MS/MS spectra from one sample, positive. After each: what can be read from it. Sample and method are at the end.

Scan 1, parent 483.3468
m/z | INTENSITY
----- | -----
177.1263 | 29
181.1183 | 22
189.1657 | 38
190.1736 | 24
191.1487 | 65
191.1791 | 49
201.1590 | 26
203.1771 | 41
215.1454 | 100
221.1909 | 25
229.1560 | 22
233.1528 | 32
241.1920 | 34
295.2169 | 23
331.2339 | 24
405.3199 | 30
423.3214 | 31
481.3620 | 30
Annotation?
Best ion formula, uncertain: C31H47O4+. Much of the strong signal is not assigned to this ion. Elutes at 8.3 min.

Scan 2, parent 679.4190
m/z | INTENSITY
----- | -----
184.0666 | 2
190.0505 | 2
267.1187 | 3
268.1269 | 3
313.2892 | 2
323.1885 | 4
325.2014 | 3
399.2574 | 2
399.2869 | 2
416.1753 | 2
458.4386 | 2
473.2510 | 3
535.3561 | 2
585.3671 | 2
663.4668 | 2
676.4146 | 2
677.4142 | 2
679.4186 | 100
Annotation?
The ion is C39H60NaO8+. This ion alone may not settle the call. Elutes at 8.2 min.

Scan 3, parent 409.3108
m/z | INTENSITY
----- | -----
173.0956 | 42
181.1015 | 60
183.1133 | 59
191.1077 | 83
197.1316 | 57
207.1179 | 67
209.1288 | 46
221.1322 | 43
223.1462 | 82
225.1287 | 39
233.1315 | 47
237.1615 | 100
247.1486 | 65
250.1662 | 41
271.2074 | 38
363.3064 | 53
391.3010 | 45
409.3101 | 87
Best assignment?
Best ion formula, uncertain: C28H41O2+. A better scan would help confirm this. Elutes at 8.8 min.

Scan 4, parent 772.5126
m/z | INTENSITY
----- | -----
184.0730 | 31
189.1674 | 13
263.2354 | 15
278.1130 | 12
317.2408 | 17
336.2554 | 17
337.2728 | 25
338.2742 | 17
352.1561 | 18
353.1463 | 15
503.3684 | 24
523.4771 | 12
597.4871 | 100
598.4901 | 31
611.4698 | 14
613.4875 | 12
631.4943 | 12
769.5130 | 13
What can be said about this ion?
Best ion formula, uncertain: C41H75NO10P+. A better scan would help confirm this. Elutes at 8.7 min.
Peak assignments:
184.0730 = C5H15NO4P+
263.2354 = C18H31O+
337.2728 = C21H37O3+
631.4943 = C39H67O6+

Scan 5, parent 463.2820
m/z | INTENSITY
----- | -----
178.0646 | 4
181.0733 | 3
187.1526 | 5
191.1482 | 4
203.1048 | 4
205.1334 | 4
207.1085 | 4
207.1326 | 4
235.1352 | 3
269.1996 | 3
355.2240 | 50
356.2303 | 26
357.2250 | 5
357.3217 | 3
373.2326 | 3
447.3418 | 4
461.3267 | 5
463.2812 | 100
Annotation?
Best ion formula, uncertain: C28H40NaO4+. Elutes at 8.6 min.
Peak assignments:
203.1048 = C11H16NaO2+
355.2240 = C21H32NaO3+
356.2303 = C21H33NaO3+•
463.2812 = C28H40NaO4+ precursor
Possible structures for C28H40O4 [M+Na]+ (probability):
Jiangxienone, CC(C)C(C)C=CC(C)C1CCC2C(=CC(=O)OC3(C)CCC=CC3=O)C(=O)CCC21C (0.16)
other (0.84)

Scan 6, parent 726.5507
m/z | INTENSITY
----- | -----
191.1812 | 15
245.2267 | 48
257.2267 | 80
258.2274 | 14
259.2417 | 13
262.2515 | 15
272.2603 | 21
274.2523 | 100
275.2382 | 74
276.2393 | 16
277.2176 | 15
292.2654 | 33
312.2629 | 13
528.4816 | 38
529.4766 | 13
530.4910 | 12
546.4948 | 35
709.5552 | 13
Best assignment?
The ion is C41H76NO9+. A better scan would help confirm this. Elutes at 8.7 min.

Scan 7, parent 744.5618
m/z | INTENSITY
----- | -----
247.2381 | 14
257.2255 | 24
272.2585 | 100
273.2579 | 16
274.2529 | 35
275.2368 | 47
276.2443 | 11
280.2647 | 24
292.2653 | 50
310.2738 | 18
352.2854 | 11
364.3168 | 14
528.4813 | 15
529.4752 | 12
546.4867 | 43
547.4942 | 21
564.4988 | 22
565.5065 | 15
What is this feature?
Probably HexCer 35:2;O4, C41H77NO10, as [M+H]+. Elutes at 8.7 min.
Peak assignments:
257.2255 = C19H29+
272.2585 = C16H34NO2+
273.2579 = C20H33+
274.2529 = C19H32N+
275.2368 = C19H31O+
276.2443 = C19H32O+•
310.2738 = C19H36NO2+
352.2854 = C21H38NO3+
546.4867 = C35H64NO3+
547.4942 = C32H67O6+
564.4988 = C35H66NO4+

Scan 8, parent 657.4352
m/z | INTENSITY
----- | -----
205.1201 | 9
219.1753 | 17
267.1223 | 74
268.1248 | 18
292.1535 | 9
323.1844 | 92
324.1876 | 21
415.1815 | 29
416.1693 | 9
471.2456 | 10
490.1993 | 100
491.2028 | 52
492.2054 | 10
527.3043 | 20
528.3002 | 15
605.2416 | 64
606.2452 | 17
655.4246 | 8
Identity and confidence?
The ion is C39H61O8+. Much of the strong signal is not assigned to this ion. Elutes at 8.2 min.

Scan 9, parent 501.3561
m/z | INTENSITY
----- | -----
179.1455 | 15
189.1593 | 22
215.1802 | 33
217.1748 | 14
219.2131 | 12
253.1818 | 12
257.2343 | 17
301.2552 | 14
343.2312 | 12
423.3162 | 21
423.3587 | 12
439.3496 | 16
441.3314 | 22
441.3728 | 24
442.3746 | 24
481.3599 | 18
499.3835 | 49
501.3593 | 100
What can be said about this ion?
Best ion formula, uncertain: C31H49O5+. Much of the strong signal is not assigned to this ion. Elutes at 8.2 min.

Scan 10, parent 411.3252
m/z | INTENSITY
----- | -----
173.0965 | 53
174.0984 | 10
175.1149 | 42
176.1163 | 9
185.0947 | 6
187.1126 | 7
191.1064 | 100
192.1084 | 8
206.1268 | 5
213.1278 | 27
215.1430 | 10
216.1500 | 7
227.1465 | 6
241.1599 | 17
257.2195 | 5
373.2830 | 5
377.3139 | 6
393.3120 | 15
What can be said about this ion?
The ion is C28H43O2+. Likely class: Steroids and steroid derivatives. A better scan would help confirm this. Elutes at 8.5 min.
Peak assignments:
173.0965 = C12H13O+
191.1064 = C12H15O2+
213.1278 = C15H17O+
215.1430 = C15H19O+
Possible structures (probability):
Ergosterol peroxide, CC(C)C(C)C=CC(C)C1CCC2C1(C)CCC1C23C=CC2(CC(O)CCC12C)OO3 as [M+H-H2O]+ (0.30)
3beta,5alpha-dihydroxyergosta-7,22-dien-6-one, CC(C)C(C)C=CC(C)C1CCC2C3=CC(=O)C4(O)CC(O)CCC4(C)C3CCC21C as [M+H-H2O]+ (0.10)
(6alpha,22E)-6-Hydroxy-4,7,22-ergostatrien-3-one, CC(C)C(C)C=CC(C)C1CCC2C3=CC(O)C4=CC(=O)CCC4(C)C3CCC21C as [M+H]+ (0.06)
other (0.54)

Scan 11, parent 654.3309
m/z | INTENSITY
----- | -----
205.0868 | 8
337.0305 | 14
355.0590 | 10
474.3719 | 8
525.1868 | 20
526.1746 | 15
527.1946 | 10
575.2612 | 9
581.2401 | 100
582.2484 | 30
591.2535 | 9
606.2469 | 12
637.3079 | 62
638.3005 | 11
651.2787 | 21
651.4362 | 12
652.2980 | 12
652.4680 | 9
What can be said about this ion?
Best ion formula, uncertain: C33H54NO8P2+. This spectrum alone may not be enough to confirm it. Elutes at 8.4 min.

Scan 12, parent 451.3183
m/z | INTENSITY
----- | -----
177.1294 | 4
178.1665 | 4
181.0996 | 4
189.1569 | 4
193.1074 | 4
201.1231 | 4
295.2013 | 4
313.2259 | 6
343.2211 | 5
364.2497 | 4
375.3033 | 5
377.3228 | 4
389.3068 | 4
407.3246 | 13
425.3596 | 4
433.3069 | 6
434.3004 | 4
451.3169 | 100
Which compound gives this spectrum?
Losses from the precursor: H2O to 433.3069. Tentative formulas, best first: C25H43N2O5+ (49% of fragment height). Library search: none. Elutes at 8.5 min.

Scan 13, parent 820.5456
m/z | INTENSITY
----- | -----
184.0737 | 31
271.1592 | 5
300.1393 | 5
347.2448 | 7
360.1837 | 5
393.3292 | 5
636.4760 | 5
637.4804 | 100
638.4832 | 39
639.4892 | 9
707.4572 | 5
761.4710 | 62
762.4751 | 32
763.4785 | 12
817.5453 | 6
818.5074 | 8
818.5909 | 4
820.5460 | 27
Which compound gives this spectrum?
Likely formula C44H80NO9P ([M+Na]+, ion C44H80NNaO9P+). Likely class: Glycerophospholipids. Elutes at 8.8 min.
Peak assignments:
300.1393 = C21H18NO+
761.4710 = C41H71NaO9P+
820.5460 = C44H80NNaO9P+ precursor

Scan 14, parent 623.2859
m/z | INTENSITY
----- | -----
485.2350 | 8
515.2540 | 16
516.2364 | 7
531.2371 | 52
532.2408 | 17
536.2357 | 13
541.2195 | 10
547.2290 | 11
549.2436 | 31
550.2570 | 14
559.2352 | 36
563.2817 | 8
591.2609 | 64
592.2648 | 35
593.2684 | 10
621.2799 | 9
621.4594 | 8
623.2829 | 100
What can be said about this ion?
Best ion formula, uncertain: C36H39N4O6+. A better scan would help confirm this. Elutes at 8.4 min.
Peak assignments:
515.2540 = C31H35N2O5+
516.2364 = C31H34NO6+
531.2371 = C33H31N4O3+
541.2195 = C31H31N3O6+•
550.2570 = C35H36NO5+
559.2352 = C34H31N4O4+
591.2609 = C35H35N4O5+
592.2648 = C35H36N4O5+•
623.2829 = C36H39N4O6+ precursor
Possible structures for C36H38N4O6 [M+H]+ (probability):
C=Cc1c2[nH]c(c1C)C=C1NC(=C3c4[nH]c(c(C)c4C(=O)C3C(=O)OC)C=c3[nH]c(c(C=O)c3CC)=C2)C(CCC(=O)OC)C1C (0.13)
COC(=O)CCC1=C(C)C2=NC1=CC1=NC(=CC3=NC(=Cc4[nH]c(c(=C(C)O)c4C)=C2)C(C(C)=O)=C3C)C(C)=C1CCC(=O)OC (0.10)
COC(=O)CCC1=C(C)c2cc3[nH]c(cc4nc(cc5[nH]c(cc1n2)c(CCC(=O)OC)c5C)C(C1CO1)=C4C)c(C1CO1)c3C (0.04)
other (0.73)

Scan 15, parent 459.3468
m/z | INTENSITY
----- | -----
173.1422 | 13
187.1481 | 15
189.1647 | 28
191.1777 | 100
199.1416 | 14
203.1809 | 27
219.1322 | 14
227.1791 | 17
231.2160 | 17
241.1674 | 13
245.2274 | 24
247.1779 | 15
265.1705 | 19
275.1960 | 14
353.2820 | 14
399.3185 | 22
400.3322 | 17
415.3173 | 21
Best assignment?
Best ion formula, uncertain: C29H47O4+. Elutes at 8.4 min.

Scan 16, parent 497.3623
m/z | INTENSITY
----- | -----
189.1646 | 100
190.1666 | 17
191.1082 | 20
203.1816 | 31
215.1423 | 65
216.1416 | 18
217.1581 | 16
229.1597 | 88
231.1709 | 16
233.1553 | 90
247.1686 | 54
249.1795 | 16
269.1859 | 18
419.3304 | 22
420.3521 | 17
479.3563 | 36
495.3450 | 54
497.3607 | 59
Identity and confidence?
Best ion formula, uncertain: C32H49O4+. This spectrum alone may not be enough to confirm it. Elutes at 8.6 min.

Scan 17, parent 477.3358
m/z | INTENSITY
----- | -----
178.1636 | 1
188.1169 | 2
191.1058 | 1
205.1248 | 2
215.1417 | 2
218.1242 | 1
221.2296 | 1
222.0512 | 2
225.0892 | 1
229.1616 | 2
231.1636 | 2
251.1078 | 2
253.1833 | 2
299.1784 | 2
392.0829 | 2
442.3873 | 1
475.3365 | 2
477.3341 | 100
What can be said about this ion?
Best ion formula, uncertain: C30H46NaO3+. This ion alone may not settle the call. Elutes at 8.1 min.

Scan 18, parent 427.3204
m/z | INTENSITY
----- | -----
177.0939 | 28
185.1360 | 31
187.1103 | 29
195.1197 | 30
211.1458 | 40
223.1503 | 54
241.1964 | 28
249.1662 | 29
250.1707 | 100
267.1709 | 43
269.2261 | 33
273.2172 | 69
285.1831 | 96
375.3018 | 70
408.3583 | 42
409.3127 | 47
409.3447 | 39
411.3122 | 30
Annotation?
The ion is C28H43O3+. Elutes at 8.8 min.

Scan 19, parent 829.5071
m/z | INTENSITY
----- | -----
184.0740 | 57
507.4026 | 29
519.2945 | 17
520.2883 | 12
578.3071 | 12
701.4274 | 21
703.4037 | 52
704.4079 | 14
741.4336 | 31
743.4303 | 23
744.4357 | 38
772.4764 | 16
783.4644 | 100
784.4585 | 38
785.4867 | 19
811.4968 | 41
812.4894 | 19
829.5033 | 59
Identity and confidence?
Losses from the precursor: H2O to 811.4968, C2H6O to 783.4644. No formula scored well. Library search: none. Elutes at 8.7 min.

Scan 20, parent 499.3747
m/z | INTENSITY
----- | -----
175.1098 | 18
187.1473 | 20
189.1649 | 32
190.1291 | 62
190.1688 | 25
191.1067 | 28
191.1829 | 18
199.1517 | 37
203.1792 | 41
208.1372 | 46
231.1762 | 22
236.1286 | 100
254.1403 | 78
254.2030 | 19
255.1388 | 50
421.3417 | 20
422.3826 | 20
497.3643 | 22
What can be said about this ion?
Best ion formula, uncertain: C30H52NaO4+. Elutes at 8.4 min.

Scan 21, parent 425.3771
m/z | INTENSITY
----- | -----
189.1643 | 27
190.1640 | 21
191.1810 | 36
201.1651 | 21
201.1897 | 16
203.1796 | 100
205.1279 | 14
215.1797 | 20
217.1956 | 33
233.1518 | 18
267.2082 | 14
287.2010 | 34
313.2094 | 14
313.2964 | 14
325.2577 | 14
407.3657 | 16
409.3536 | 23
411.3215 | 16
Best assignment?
The ion is C30H49O+. Elutes at 8.5 min.

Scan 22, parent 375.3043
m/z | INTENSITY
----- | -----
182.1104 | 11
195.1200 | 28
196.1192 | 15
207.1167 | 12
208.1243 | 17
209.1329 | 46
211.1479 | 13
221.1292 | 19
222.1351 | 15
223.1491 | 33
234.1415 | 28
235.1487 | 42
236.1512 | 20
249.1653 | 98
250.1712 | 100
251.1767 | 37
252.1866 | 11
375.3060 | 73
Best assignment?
Best ion formula, uncertain: C28H39+. A better scan would help confirm this. Elutes at 8.7 min.

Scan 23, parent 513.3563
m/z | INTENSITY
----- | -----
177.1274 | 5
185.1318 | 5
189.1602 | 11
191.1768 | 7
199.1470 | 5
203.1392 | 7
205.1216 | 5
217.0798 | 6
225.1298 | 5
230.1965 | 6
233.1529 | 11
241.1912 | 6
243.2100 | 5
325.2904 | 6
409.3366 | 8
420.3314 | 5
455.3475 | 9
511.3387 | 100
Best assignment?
The ion is C32H49O5+. A better scan would help confirm this. Elutes at 8.1 min.

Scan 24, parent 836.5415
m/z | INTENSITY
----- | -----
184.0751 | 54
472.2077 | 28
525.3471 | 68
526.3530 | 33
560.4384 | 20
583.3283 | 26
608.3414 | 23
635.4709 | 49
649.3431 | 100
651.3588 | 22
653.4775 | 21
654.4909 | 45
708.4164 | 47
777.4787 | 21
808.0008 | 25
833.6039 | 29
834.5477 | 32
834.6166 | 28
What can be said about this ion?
Best ion formula, uncertain: C46H79NO10P+. A better scan would help confirm this. Elutes at 8.8 min.

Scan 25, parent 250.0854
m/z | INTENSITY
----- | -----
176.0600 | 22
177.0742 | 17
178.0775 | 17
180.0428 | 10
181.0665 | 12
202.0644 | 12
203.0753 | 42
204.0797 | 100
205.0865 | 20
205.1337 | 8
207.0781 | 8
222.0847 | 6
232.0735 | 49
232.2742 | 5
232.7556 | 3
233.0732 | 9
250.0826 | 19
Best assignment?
The ion is C16H12NO2+. A better scan would help confirm this. Elutes at 8.1 min.

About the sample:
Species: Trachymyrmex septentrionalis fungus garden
Instrument: maXis
Extract: dichloromethane/methanol
Material: fungus garden
Method: C18 reversed phase, ESI, maXis Q-TOF
Study: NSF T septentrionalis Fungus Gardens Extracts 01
